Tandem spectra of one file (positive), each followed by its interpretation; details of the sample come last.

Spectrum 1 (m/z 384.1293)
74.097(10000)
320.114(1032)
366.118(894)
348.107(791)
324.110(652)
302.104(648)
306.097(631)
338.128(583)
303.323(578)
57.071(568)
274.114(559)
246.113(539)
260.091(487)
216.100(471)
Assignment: Best ion formula, uncertain: C17H22NO9+. This scan alone may not settle the call. Elutes at 2.4 min.
Peak formulas, by exact mass: 57.071 C4H9+; 74.097 C4H12N+; 246.113 C14H16NO3+ (C3H6O6 lost); 306.097 C15H16NO6+ (C2H6O3 lost); 320.114 C16H18NO6+ (CH2O2 + H2O lost); 324.110 C15H18NO7+ (C2H4O2 lost)

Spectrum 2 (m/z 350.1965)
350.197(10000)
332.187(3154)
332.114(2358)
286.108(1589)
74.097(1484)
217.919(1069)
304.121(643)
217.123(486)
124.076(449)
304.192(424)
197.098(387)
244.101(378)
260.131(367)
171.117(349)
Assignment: Best ion formula, uncertain: C19H28NO5+. Elutes at 2.7 min.

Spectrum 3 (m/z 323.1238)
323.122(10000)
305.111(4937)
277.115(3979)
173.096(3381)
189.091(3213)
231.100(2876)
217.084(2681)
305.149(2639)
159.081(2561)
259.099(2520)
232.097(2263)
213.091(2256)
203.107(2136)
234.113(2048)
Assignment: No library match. Formula: undetermined. Small ions: 159.081 C11H11O+. Elutes at 2.6 min.

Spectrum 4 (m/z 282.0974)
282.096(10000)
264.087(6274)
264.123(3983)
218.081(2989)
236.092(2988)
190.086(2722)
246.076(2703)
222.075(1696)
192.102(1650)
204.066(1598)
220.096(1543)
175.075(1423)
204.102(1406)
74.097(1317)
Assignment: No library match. Formula: undetermined. Precursor loses H2O to 264.087, 2 H2O to 246.076, CH2O2 to 236.092, CH2O2 + H2O to 218.081. Small ions: 74.097 C4H12N+. Elutes at 2.4 min.

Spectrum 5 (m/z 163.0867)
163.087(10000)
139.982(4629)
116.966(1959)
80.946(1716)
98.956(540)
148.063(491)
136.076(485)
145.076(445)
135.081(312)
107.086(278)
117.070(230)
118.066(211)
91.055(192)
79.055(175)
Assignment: Best ion formula, uncertain: C9H11N2O+. Elutes at 2.4 min.

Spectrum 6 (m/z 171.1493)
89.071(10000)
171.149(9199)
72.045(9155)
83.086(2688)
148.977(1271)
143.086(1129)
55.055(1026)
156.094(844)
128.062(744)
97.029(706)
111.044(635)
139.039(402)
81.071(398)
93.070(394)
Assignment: Tentatively 3-Cyclohexyl-1,1-dimethylurea, CN(C)C(=O)NC1CCCCC1 (C9H18N2O, [M+H]+). Elutes at 2.7 min.
Peak formulas, by exact mass: 55.055 C4H7+ (C5H12N2O lost); 72.045 C3H6NO+ (C6H13N lost); 83.086 C6H11+ (C3H8N2O lost); 89.071 C3H9N2O+ (C6H10 lost); 171.149 precursor
Structure candidates for C9H18N2O [M+H]+, most likely first: 3-Cyclohexyl-1,1-dimethylurea, CN(C)C(=O)NC1CCCCC1 54%; other 46%

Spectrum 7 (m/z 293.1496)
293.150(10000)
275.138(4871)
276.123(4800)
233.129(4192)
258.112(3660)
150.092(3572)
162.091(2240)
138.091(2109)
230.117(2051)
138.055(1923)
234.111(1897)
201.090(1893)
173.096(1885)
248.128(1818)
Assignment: The ion is C15H21N2O4+. Elutes at 2.7 min.
Peak formulas, by exact mass: 138.055 C7H8NO2+ (C8H13NO2 lost); 138.091 C8H12NO+ (C7H9NO3 lost); 150.092 C9H12NO+ (C6H9NO3 lost); 162.091 C10H12NO+ (C5H9NO3 lost); 173.096 C12H13O+ (C3H8N2O3 lost); 233.129 C13H17N2O2+ (C2H4O2 lost); 248.128 C14H18NO3+ (CH3NO lost); 276.123 C15H18NO4+ (NH3 lost); 293.150 precursor
Structure candidates for C15H20N2O4 [M+H]+, most likely first: Bripiodionen, CC(C)C1OC(=C2C(=O)C(CC(N)=O)N=C2O)C=CC1C 11%; Epiderstatin, CC1CC(C)C(O)=NC1=CC(=O)CC1CC(=O)N=C(O)C1 11%; other 78%

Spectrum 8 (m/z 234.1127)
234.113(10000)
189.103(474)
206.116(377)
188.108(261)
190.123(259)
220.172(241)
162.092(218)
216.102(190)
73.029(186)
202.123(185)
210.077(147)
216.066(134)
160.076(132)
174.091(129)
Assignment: The ion is C13H16NO3+. Elutes at 2.7 min.

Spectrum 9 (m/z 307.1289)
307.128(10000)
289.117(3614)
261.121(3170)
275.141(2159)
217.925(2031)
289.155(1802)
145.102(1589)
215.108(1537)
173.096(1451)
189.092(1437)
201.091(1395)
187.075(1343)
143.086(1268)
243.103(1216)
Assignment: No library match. Formula: undetermined. Small ions: 173.096 C12H13O+, 145.102 C11H13+, 143.086 C11H11+. Elutes at 2.6 min.

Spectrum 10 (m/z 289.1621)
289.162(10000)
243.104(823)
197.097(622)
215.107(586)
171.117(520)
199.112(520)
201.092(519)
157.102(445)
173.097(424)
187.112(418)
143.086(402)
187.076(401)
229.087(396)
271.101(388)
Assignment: The ion is C12H26NaO6+. Another ion of the same compound would help confirm this. Elutes at 2.8 min.

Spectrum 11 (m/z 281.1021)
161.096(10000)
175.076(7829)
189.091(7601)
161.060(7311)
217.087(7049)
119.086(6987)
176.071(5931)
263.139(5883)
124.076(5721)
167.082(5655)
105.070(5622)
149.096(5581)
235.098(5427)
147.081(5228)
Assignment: Likely formula C14H16O6 ([M+H]+, ion C14H17O6+). Elutes at 2.7 min.
Peak formulas, by exact mass: 105.070 C8H9+ (C6H8O6 lost); 119.086 C9H11+ (C5H6O6 lost); 147.081 C10H11O+ (C4H6O5 lost); 149.096 C10H13O+ (C4H4O5 lost); 161.060 C10H9O2+ (C4H8O4 lost); 161.096 C11H13O+ (C3H4O5 lost); 175.076 C11H11O2+ (C3H6O4 lost); 189.091 C12H13O2+ (C2H4O4 lost); 217.087 C13H13O3+ (CH2O2 + H2O lost); 235.098 C13H15O4+ (CH2O2 lost)
Structure candidates for C14H16O6 [M+H]+, most likely first: CC12COC(=O)C1(O)C1CC3(CC(=O)O1)C2=CCC3O 12%; CC12OC3(C)C4C(=O)OC1C1(C)OC4(C)C3C(=O)OC21 5%; CC12OC3(C)C4OC(=O)C1C1(C)OC4(C)C3C(=O)OC21 5%; other 78%

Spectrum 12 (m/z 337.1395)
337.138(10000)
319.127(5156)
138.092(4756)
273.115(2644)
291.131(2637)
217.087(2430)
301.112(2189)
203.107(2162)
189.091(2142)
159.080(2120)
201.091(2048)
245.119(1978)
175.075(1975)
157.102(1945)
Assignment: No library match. Formula: undetermined. Small ions: 157.102 C12H13+, 138.092 C8H12NO+. Elutes at 2.5 min.

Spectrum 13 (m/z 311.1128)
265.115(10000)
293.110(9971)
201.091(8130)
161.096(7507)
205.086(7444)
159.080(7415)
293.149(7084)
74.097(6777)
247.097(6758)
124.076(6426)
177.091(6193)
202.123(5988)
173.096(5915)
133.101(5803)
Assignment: Best ion formula, uncertain: C15H19O7+. Elutes at 2.5 min.

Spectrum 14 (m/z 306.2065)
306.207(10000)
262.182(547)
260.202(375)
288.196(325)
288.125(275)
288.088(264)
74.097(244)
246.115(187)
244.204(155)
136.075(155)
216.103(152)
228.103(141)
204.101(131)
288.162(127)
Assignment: The ion is C18H28NO3+. Elutes at 2.6 min.

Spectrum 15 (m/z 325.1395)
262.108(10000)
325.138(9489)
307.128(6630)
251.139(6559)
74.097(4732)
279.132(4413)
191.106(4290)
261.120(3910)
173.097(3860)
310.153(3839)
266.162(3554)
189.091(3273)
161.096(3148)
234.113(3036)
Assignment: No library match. Formula: undetermined. Precursor loses C2H2O3 to 251.139. Small ions: 161.096 C11H13O+, 74.097 C4H12N+. Elutes at 2.5 min.

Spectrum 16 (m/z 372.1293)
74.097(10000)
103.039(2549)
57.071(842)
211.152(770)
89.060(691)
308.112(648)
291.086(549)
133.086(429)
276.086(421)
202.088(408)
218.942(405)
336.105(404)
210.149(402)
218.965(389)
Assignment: Best ion formula, uncertain: C16H22NO9+. Elutes at 2.7 min.
Peak formulas, by exact mass: 57.071 C4H9+; 74.097 C4H12N+; 89.060 C4H9O2+; 103.039 C4H7O3+; 133.086 C6H13O3+; 202.088 C12H12NO2+ (C4H10O7 lost); 210.149 C12H20NO2+ (C4H2O7 lost); 291.086 C15H15O6+ (CH7NO3 lost)

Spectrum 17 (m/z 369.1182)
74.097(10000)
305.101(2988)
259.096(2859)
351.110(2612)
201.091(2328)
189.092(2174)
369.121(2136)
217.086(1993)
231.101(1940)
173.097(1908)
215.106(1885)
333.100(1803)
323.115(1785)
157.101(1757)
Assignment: Likely formula C17H20O9 ([M+H]+, ion C17H21O9+). Elutes at 2.7 min.
Peak formulas, by exact mass: 157.101 C12H13+; 173.097 C12H13O+ (C5H8O8 lost); 189.092 C12H13O2+ (C5H8O7 lost); 217.086 C13H13O3+ (C4H8O6 lost); 369.121 precursor

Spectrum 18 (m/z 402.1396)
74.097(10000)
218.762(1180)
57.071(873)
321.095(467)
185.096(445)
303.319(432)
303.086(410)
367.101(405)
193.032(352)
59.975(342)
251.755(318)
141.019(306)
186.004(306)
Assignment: Best ion formula, uncertain: C17H24NO10+. Another ion of the same compound would help confirm this. Elutes at 2.6 min.
Peak formulas, by exact mass: 57.071 C4H9+; 74.097 C4H12N+; 185.096 C13H13O+

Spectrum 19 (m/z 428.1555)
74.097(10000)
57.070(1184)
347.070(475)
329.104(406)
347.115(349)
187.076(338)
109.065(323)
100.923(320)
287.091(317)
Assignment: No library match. Formula candidates: C19H26NO10+ (72% of fragment height). If C19H26NO10+: fragments: 329.104 C18H17O6+, 57.070 C4H9+. Elutes at 2.7 min.

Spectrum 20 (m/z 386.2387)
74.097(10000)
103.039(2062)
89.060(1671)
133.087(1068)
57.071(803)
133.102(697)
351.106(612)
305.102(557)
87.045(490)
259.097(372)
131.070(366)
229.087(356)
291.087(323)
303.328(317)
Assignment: Best ion formula, uncertain: C16H36NO9+. Elutes at 2.6 min.
Peak formulas, by exact mass: 57.071 C4H9+; 87.045 C4H7O2+; 89.060 C4H9O2+; 103.039 C4H7O3+; 133.087 C6H13O3+; 133.102 C10H13+

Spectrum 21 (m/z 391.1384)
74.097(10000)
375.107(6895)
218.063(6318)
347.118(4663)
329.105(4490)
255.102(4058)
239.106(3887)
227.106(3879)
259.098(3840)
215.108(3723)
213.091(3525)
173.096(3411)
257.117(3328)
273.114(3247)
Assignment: Likely formula C20H22O8 ([M+H]+, ion C20H23O8+). Elutes at 2.8 min.
Peak formulas, by exact mass: 173.096 C12H13O+; 213.091 C14H13O2+ (C6H10O6 lost); 215.108 C14H15O2+ (C6H8O6 lost); 255.102 C16H15O3+ (C4H8O5 lost); 257.117 C16H17O3+ (C4H6O5 lost); 273.114 C16H17O4+ (C4H6O4 lost)

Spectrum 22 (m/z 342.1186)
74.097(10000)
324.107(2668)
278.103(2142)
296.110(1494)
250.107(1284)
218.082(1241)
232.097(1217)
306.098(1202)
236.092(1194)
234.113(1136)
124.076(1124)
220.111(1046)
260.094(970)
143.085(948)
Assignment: Likely formula C15H19NO8 ([M+H]+, ion C15H20NO8+). Elutes at 2.4 min.
Peak formulas, by exact mass: 74.097 C4H12N+; 124.076 C7H10NO+; 143.085 C11H11+ (C4H9NO8 lost); 218.082 C12H12NO3+ (C3H8O5 lost); 232.097 C13H14NO3+ (C2H6O5 lost); 234.113 C13H16NO3+ (C2H4O5 lost); 236.092 C12H14NO4+ (C3H6O4 lost); 278.103 C14H16NO5+ (CH2O2 + H2O lost); 306.098 C15H16NO6+ (2 H2O lost)

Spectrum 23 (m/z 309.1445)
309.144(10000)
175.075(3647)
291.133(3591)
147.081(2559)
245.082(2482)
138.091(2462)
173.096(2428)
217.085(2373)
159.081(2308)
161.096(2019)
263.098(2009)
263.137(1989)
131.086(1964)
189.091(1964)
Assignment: Best ion formula, uncertain: C15H21N2O5+. Elutes at 2.7 min.
Peak formulas, by exact mass: 131.086 C10H11+ (C5H10N2O5 lost); 138.091 C8H12NO+ (C7H9NO4 lost); 147.081 C10H11O+ (C5H10N2O4 lost); 159.081 C11H11O+ (C4H10N2O4 lost); 161.096 C11H13O+ (C4H8N2O4 lost); 173.096 C12H13O+ (C3H8N2O4 lost); 175.075 C11H11O2+ (C4H10N2O3 lost); 189.091 C12H13O2+ (C3H8N2O3 lost); 245.082 C14H13O4+ (CH8N2O lost); 309.144 precursor

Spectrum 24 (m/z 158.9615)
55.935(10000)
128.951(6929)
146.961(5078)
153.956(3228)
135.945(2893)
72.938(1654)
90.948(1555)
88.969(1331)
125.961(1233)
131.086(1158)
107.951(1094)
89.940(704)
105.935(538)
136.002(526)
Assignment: Reads as inorganic or metal-containing ion. Elutes at 2.4 min.

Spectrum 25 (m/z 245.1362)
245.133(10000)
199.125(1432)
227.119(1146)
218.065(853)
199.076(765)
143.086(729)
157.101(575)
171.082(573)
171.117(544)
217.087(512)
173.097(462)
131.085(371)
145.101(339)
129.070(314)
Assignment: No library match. Formula: undetermined. Small ions: 171.117 C13H15+, 157.101 C12H13+, 143.086 C11H11+, 129.070 C10H9+. Elutes at 2.5 min.

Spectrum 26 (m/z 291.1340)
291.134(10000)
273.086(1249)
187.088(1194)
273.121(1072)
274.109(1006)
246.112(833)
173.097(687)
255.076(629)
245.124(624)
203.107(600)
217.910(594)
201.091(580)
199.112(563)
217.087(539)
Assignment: The ion is C15H19N2O4+. This scan alone may not settle the call. Elutes at 2.5 min.
Peak formulas, by exact mass: 173.097 C12H13O+ (C3H6N2O3 lost); 187.088 C11H11N2O+ (C4H8O3 lost); 199.112 C14H15O+ (CH4N2O3 lost); 201.091 C13H13O2+ (C2H6N2O2 lost); 203.107 C13H15O2+ (C2H4N2O2 lost); 217.087 C13H13O3+ (C2H6N2O lost); 274.109 C15H16NO4+ (NH3 lost); 291.134 precursor

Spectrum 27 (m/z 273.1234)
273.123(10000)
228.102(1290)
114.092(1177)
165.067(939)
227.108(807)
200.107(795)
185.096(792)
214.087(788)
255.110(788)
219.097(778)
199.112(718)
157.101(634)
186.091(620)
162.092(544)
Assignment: Best ion formula, uncertain: C15H17N2O3+. Elutes at 2.6 min.
Peak formulas, by exact mass: 114.092 C6H12NO+ (C9H5NO2 lost); 157.101 C12H13+ (C3H4N2O3 lost); 162.092 C10H12NO+ (C5H5NO2 lost); 165.067 C8H9N2O2+ (C7H8O lost); 199.112 C14H15O+ (CH2N2O2 lost); 200.107 C13H14NO+ (C2H3NO2 lost); 214.087 C13H12NO2+ (C2H5NO lost); 228.102 C14H14NO2+ (CH3NO lost); 273.123 precursor

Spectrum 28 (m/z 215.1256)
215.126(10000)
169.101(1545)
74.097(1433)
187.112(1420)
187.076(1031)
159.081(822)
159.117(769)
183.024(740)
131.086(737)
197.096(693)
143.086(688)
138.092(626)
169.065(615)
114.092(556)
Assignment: The ion is C9H20NaO4+. Another ion of the same compound would help confirm this. Elutes at 2.7 min.

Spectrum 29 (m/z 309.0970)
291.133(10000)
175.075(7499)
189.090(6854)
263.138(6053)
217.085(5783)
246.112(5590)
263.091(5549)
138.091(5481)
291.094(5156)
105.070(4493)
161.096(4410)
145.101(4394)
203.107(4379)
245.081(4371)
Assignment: Likely formula C15H16O7 ([M+H]+, ion C15H17O7+). Elutes at 2.6 min.
Peak formulas, by exact mass: 105.070 C8H9+; 145.101 C11H13+ (C4H4O7 lost); 161.096 C11H13O+ (C4H4O6 lost); 175.075 C11H11O2+ (C4H6O5 lost); 203.107 C13H15O2+ (C2H2O5 lost); 245.081 C14H13O4+ (CH2O2 + H2O lost); 263.091 C14H15O5+ (CH2O2 lost)

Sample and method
Source given for the study: environmental samples
MS platform: Q Exactive HF
Preparation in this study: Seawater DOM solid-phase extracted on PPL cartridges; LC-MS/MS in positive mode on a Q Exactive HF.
Sample: extract: PPL solid-phase extraction; method: LC-MS/MS positive mode, Q Exactive HF; material: seawater dissolved organic matter; setting: ocean cast 43
Data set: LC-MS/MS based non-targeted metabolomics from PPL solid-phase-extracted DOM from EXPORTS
